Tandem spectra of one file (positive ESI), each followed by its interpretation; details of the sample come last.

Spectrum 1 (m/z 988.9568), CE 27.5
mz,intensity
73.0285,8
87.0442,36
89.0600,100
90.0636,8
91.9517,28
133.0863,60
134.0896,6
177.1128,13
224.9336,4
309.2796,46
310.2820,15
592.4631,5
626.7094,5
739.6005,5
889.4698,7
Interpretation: Low-mass fragments fit 89.0600 C4H9O2+, 87.0442 C4H7O2+, 73.0285 C3H5O2+. Often a marker: 89.0600 (polyethylene glycol unit); isomers are possible. No formula scored well. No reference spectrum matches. The spectrum may be mixed. Eluted at 183 s.

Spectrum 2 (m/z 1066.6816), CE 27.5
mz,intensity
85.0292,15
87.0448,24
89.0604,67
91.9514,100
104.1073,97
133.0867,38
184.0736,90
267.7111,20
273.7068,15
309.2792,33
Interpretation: Low-mass fragments fit 104.1073 C5H14NO+, 89.0604 C4H9O2+, 87.0448 C4H7O2+, 85.0292 C4H5O2+. Often a marker: 104.1073 (choline), 89.0604 (polyethylene glycol unit); isomers are possible. No formula scored well. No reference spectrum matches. Eluted at 185 s.

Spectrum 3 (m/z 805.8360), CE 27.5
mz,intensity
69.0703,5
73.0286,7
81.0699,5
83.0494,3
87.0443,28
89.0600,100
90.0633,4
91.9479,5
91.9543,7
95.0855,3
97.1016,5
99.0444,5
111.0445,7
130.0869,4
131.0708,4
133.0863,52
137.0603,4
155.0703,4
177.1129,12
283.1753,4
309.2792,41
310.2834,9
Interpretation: Low-mass fragments fit 89.0600 C4H9O2+, 87.0443 C4H7O2+, 73.0286 C3H5O2+. Often a marker: 89.0600 (polyethylene glycol unit); isomers are possible. No formula scored well. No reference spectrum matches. Eluted at 185 s.

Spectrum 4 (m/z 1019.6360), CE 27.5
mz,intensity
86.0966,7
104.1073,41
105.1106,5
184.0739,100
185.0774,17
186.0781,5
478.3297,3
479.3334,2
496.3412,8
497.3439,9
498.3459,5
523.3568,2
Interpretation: Low-mass fragments fit 104.1073 C5H14NO+, 86.0966 C5H12N+. Often a marker: 104.1073 (choline); isomers are possible. No formula scored well. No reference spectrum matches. The spectrum may be mixed. Eluted at 186 s.

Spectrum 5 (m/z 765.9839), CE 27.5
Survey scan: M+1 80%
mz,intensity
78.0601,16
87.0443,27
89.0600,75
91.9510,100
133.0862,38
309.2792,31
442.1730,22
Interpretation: Low-mass fragments fit 89.0600 C4H9O2+, 87.0443 C4H7O2+. Often a marker: 89.0600 (polyethylene glycol unit); isomers are possible. No formula scored well. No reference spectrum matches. Eluted at 186 s.

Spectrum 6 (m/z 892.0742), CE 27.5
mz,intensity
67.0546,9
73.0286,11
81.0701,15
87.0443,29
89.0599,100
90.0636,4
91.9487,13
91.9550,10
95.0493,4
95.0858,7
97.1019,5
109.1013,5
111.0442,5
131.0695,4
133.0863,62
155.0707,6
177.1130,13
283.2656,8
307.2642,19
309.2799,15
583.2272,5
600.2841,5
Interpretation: Low-mass fragments fit 97.1019 C7H13+, 95.0858 C7H11+, 89.0599 C4H9O2+, 87.0443 C4H7O2+, 81.0701 C6H9+, 73.0286 C3H5O2+, 67.0546 C5H7+. Often a marker: 89.0599 (polyethylene glycol unit); isomers are possible. No formula scored well. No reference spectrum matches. Eluted at 186 s.

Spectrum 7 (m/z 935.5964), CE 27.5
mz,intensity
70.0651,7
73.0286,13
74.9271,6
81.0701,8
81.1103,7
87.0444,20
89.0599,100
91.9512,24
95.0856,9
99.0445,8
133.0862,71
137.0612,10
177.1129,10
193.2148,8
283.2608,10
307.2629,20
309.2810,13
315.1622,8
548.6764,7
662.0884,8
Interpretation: Low-mass fragments fit 137.0612 C8H9O2+, 95.0856 C7H11+, 89.0599 C4H9O2+, 87.0444 C4H7O2+, 81.0701 C6H9+, 73.0286 C3H5O2+, 70.0651 C4H8N+. Often a marker: 89.0599 (polyethylene glycol unit); isomers are possible. No formula scored well. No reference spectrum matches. Eluted at 186 s.

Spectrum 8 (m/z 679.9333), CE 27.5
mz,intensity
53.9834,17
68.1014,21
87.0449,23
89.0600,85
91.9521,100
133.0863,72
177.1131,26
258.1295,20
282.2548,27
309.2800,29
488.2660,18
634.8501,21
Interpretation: Low-mass fragments fit 89.0600 C4H9O2+, 87.0449 C4H7O2+. Often a marker: 89.0600 (polyethylene glycol unit); isomers are possible. No formula scored well. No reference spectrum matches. Eluted at 186 s.

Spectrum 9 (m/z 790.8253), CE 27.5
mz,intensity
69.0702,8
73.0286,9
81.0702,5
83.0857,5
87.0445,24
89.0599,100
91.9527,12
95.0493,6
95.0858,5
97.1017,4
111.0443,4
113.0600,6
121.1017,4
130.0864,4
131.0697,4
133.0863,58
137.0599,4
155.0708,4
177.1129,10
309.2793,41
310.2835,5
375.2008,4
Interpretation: Low-mass fragments fit 95.0858 C7H11+, 89.0599 C4H9O2+, 87.0445 C4H7O2+, 83.0857 C6H11+, 73.0286 C3H5O2+, 69.0702 C5H9+. Often a marker: 89.0599 (polyethylene glycol unit); isomers are possible. No formula scored well. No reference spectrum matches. The spectrum may be mixed. Eluted at 186 s.

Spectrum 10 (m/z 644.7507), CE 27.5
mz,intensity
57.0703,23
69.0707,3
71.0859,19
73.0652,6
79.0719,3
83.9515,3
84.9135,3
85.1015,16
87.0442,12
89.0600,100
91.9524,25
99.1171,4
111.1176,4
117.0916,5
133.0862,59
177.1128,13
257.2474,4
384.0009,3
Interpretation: Low-mass fragments fit 89.0600 C4H9O2+, 87.0442 C4H7O2+, 85.1015 C6H13+, 71.0859 C5H11+, 57.0703 C4H9+. Often a marker: 89.0600 (polyethylene glycol unit); isomers are possible. No formula scored well. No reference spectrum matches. Eluted at 188 s.

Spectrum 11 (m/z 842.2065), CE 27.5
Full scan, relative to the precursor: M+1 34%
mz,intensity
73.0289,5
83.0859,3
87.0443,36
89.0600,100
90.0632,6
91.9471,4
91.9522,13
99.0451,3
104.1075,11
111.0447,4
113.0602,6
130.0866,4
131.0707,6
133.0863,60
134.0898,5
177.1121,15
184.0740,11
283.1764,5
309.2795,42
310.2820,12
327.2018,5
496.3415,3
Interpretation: Low-mass fragments fit 104.1075 C5H14NO+, 89.0600 C4H9O2+, 87.0443 C4H7O2+. Often a marker: 89.0600 (polyethylene glycol unit); isomers are possible. No formula scored well. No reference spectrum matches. Eluted at 189 s.

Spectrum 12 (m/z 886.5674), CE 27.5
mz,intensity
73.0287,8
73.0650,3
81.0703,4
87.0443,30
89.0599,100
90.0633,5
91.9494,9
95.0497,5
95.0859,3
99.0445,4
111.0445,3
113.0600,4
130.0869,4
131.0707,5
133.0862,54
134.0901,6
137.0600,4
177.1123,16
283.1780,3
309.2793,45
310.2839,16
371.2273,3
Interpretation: Low-mass fragments fit 89.0599 C4H9O2+, 87.0443 C4H7O2+, 73.0287 C3H5O2+. Often a marker: 89.0599 (polyethylene glycol unit); isomers are possible. No formula scored well. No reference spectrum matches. Eluted at 190 s.

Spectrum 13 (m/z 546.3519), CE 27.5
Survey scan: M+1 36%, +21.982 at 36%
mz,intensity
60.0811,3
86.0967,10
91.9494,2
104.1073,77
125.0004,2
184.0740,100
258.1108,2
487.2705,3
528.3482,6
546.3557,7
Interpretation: Probably LPC 20:3, C28H52NO7P, as [M+H]+. Eluted at 192 s.
Assigned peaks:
- 86.0967 C5H12N+
- 104.1073 C5H14NO+
- 184.0740 C5H15NO4P+
- 528.3482 C28H51NO6P+ loss of H2O
- 546.3557 C28H53NO7P+ precursor

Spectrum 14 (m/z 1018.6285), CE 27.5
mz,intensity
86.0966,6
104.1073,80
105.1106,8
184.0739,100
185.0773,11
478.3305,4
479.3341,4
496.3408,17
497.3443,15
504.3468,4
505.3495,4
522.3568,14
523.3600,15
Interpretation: Low-mass fragments fit 104.1073 C5H14NO+, 86.0966 C5H12N+. Often a marker: 104.1073 (choline); isomers are possible. No formula scored well. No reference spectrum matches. The spectrum may be mixed. Eluted at 192 s.

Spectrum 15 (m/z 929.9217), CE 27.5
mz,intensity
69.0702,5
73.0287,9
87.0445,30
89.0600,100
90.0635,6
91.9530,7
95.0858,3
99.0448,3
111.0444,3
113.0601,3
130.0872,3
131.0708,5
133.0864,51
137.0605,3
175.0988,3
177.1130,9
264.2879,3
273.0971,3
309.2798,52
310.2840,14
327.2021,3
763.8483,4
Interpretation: Low-mass fragments fit 89.0600 C4H9O2+, 87.0445 C4H7O2+, 73.0287 C3H5O2+. Often a marker: 89.0600 (polyethylene glycol unit); isomers are possible. No formula scored well. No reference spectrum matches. Eluted at 192 s.

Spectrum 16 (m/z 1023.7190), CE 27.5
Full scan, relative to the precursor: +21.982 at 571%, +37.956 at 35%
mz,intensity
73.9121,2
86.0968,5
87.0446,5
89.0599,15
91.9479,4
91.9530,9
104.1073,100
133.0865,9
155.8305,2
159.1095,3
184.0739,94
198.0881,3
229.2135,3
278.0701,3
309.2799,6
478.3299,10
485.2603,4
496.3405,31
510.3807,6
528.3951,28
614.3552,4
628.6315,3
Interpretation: Low-mass fragments fit 104.1073 C5H14NO+, 89.0599 C4H9O2+, 87.0446 C4H7O2+, 86.0968 C5H12N+. Often a marker: 104.1073 (choline), 89.0599 (polyethylene glycol unit); isomers are possible. No formula scored well. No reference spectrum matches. Eluted at 196 s.

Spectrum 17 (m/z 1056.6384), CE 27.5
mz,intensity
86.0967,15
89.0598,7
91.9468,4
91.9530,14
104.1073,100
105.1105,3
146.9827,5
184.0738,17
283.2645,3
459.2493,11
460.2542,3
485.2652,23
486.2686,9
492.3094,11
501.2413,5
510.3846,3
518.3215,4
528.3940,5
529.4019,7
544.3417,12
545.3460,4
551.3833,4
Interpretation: Low-mass fragments fit 104.1073 C5H14NO+, 89.0598 C4H9O2+, 86.0967 C5H12N+. Often a marker: 104.1073 (choline); isomers are possible. No formula scored well. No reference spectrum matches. The spectrum may be mixed. Eluted at 197 s.

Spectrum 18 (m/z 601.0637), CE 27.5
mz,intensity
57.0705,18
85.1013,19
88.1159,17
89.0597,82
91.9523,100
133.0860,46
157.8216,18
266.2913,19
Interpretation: Low-mass fragments fit 89.0597 C4H9O2+, 85.1013 C6H13+, 57.0705 C4H9+. Often a marker: 89.0597 (polyethylene glycol unit); isomers are possible. No formula scored well. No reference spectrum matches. Eluted at 197 s.

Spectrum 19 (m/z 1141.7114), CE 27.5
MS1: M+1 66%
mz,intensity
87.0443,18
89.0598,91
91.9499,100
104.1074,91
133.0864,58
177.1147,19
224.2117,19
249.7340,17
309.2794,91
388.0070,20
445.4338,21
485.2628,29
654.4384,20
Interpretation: Low-mass fragments fit 104.1074 C5H14NO+, 89.0598 C4H9O2+, 87.0443 C4H7O2+. Often a marker: 104.1074 (choline), 89.0598 (polyethylene glycol unit); isomers are possible. No formula scored well. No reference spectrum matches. Eluted at 197 s.

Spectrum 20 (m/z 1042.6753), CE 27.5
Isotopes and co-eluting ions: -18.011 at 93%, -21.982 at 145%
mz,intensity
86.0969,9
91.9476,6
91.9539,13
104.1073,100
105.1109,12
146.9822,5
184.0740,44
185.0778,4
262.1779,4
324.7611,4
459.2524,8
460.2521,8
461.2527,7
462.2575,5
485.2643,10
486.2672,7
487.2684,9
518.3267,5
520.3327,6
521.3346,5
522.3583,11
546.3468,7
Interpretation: Low-mass fragments fit 104.1073 C5H14NO+, 86.0969 C5H12N+. Often a marker: 104.1073 (choline); isomers are possible. No formula scored well. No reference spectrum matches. Eluted at 199 s.

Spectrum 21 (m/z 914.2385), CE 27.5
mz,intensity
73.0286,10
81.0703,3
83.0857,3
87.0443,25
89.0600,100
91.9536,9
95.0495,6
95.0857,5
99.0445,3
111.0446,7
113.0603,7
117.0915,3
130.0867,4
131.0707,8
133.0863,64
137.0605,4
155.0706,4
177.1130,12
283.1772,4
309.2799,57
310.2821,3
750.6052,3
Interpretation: Low-mass fragments fit 89.0600 C4H9O2+, 87.0443 C4H7O2+, 73.0286 C3H5O2+. Often a marker: 89.0600 (polyethylene glycol unit); isomers are possible. No formula scored well. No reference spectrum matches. The spectrum may be mixed. Eluted at 199 s.

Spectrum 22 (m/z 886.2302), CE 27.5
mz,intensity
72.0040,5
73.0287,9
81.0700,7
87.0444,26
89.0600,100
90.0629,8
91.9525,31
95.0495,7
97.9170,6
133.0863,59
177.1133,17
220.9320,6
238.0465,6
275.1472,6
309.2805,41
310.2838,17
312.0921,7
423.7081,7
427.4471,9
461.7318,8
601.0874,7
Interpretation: Low-mass fragments fit 89.0600 C4H9O2+, 87.0444 C4H7O2+, 81.0700 C6H9+, 73.0287 C3H5O2+. Often a marker: 89.0600 (polyethylene glycol unit); isomers are possible. No formula scored well. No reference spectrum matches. Eluted at 199 s.

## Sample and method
Organism or sample type: Mus musculus
MS platform: Thermo Q Exactive Orbitrap
Study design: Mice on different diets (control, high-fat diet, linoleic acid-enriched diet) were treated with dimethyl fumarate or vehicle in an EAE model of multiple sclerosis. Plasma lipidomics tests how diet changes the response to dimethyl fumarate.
This injection: material: blood plasma; medium: control diet; treatment: dimethyl fumarate; diet: ctrl; chromatography: Reversed phase; Thermo Acclaim C30 (150 x 2.1mm,3um)
Study: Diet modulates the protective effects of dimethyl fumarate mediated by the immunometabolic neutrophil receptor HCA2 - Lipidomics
